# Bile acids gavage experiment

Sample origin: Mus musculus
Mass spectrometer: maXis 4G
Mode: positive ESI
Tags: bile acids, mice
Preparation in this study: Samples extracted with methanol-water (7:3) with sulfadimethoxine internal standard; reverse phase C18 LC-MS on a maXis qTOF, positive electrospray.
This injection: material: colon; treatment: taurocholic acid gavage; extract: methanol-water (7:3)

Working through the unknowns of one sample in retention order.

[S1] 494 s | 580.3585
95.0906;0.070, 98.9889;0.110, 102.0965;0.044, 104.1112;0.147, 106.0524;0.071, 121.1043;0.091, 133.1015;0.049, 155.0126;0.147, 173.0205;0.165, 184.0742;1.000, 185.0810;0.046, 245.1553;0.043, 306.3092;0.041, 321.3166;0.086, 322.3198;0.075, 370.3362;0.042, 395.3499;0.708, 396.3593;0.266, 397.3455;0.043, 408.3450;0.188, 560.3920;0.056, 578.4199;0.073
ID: C28H55NO9P+; most likely C28H54NO9P as [M+H]+. No structure assigned. A better scan would help confirm this. Estimated probability 0.74.
Assigned peaks: m/z 321.3166 C22H41O+; m/z 185.0810 C9H13O4+; m/z 184.0742 C5H15NO4P+; m/z 173.0205 C3H10O6P+; m/z 133.1015 C10H13+

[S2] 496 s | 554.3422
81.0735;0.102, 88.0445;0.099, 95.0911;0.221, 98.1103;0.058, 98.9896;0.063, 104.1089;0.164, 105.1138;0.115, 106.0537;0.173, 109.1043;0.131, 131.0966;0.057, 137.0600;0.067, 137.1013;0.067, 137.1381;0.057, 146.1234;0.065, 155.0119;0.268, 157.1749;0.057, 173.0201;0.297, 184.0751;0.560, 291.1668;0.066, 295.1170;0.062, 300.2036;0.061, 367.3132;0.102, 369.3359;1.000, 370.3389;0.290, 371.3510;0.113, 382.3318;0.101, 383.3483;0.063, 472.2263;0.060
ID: Likely the lipid LPS 20:0 (C26H52NO9P, [M+H]+). Estimated probability 0.78.
Assigned peaks: m/z 382.3318 C23H44NO3+ (loss of C3H9O6P); m/z 371.3510 C23H47O3+ (loss of C3H6NO6P); m/z 369.3359 C23H45O3+ (loss of C3H8NO6P); m/z 295.1170 C15H19O6+; m/z 184.0751 C12H10NO+; m/z 173.0201 C3H10O6P+; m/z 137.0600 C8H9O2+

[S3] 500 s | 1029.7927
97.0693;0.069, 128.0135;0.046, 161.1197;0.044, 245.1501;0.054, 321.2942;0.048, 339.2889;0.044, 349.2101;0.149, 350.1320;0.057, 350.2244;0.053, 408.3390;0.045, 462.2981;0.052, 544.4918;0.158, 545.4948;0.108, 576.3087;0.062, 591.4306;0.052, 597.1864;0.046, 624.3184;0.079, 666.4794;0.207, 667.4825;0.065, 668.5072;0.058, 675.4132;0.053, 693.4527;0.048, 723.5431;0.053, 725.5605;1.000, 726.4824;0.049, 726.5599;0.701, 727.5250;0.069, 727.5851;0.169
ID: Tentative composition C61H110N2O8P+. Estimated probability 0.52.
Assigned peaks: m/z 726.5599 C45H77NO4P+; m/z 723.5431 C41H76N2O6P+; m/z 693.4527 C39H66O8P+; m/z 675.4132 C37H60N2O7P+; m/z 591.4306 C34H60N2O4P+; m/z 576.3087 C31H47NO7P+; m/z 339.2889 C21H39O3+; m/z 245.1501 C11H21N2O4+

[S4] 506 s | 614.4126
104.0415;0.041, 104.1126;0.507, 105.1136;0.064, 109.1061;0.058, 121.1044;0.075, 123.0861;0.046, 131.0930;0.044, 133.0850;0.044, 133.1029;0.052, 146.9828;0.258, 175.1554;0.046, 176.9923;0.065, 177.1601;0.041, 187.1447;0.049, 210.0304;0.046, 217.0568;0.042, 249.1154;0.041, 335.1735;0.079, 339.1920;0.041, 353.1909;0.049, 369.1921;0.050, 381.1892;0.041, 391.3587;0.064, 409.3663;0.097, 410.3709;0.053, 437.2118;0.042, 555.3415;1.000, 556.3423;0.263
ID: Likely the lipid LPC 23:1 (C31H62NO7P, [M+Na]+). Estimated probability 0.82.
Assigned peaks: m/z 555.3415 C28H53NaO7P+ (loss of C3H9N); m/z 391.3587 C26H47O2+; m/z 339.1920 C15H32O6P+; m/z 176.9923 C3H7NaO5P+; m/z 146.9828 C2H5NaO4P+

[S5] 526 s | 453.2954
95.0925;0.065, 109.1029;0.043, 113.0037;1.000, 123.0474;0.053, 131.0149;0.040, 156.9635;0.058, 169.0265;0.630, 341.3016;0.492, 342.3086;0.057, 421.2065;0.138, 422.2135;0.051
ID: Tentative composition C22H46O7P+. A better scan would help confirm this. Some main peaks are unassigned, so the spectrum may be mixed.

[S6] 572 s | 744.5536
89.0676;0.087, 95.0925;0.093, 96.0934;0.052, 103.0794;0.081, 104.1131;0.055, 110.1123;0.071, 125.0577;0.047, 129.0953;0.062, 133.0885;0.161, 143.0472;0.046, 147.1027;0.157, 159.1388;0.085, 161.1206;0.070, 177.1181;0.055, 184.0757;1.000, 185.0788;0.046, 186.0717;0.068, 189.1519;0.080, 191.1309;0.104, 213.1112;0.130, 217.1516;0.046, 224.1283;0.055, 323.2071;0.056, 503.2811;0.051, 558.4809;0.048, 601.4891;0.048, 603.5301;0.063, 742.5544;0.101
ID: The ion is C41H79NO8P+. Likely class: Glycerophospholipids. A better scan would help confirm this. Estimated probability 0.92.
Assigned peaks: m/z 224.1283 C12H18NO3+; m/z 213.1112 C11H17O4+; m/z 191.1309 C12H17NO+•; m/z 184.0757 C12H10NO+; m/z 159.1388 C9H19O2+; m/z 143.0472 C3H12O4P+

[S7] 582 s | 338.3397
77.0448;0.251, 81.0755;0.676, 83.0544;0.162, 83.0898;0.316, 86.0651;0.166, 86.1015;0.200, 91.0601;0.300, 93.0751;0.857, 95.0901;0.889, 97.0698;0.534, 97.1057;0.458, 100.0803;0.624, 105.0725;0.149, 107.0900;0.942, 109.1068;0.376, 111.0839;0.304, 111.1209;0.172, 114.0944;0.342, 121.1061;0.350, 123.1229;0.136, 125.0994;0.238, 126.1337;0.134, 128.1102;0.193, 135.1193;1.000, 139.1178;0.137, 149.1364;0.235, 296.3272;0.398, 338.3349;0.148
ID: The ion is C22H44NO+. Some main peaks are unassigned, so the spectrum may be mixed.

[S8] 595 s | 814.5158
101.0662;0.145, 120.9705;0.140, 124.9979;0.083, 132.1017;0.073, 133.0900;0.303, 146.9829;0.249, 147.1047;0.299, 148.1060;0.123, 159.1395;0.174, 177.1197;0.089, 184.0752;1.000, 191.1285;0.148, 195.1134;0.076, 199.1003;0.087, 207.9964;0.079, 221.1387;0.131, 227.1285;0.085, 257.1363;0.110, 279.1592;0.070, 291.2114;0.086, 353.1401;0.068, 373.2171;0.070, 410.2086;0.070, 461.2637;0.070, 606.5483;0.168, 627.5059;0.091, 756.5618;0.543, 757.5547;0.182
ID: Tentative composition C43H77NO11P+. A better scan would help confirm this. Estimated probability 0.78.
Assigned peaks: m/z 606.5483 C38H72NO4+; m/z 410.2086 C21H33NO5P+; m/z 373.2171 C26H29O2+; m/z 353.1401 C21H21O5+; m/z 291.2114 C22H27+; m/z 279.1592 C16H23O4+; m/z 227.1285 C12H19O4+; m/z 191.1285 C9H19O4+; m/z 184.0752 C12H10NO+; m/z 147.1047 C10H13N+•; m/z 132.1017 C6H14NO2+

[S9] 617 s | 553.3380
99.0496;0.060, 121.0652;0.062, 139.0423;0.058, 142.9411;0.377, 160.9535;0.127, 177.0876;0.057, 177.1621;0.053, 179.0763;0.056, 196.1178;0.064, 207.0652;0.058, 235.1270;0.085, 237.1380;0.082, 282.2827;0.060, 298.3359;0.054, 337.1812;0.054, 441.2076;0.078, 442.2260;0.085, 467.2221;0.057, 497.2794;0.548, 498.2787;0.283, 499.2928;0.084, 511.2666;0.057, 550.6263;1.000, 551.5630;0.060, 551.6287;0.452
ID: Precursor loses C4H8 to 497.2794. Small ions: 121.0652 C8H9O+.

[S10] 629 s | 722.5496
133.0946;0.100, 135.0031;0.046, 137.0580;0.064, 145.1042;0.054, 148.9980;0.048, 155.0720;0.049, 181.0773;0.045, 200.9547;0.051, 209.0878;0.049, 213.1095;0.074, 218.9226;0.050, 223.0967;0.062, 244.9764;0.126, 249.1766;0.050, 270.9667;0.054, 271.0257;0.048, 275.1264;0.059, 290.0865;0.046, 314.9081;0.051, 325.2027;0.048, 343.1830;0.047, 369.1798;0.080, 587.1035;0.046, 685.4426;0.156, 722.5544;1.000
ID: The ion is C40H77NNaO8+. Another ion of the same compound would help confirm this.

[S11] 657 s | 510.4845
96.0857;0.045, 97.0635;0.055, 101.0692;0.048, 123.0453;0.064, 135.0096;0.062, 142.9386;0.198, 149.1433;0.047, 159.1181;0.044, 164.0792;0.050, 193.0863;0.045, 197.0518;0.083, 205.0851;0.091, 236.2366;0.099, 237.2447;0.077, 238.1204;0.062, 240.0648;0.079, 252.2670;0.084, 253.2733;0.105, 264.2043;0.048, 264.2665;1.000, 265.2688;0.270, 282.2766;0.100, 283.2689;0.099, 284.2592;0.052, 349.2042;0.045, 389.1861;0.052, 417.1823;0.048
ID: The ion is C32H64NO3+.

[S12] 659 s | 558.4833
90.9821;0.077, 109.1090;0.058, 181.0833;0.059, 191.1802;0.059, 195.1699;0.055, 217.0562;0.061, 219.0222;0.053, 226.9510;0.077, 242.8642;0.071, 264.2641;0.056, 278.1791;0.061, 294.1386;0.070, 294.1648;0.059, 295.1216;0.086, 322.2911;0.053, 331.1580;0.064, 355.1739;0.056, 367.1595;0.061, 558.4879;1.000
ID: Tentative composition C34H65NNaO3+. Another ion of the same compound would help confirm this.

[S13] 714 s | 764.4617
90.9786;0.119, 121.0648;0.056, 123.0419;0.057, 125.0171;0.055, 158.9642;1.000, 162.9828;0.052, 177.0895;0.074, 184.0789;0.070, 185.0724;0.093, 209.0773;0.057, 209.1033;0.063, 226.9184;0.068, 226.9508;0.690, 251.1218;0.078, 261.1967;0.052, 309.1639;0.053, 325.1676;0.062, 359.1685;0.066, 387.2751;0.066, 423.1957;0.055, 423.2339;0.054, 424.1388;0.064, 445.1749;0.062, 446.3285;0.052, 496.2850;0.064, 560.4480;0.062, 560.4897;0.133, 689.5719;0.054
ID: Small ions: 121.0648 C8H9O+.
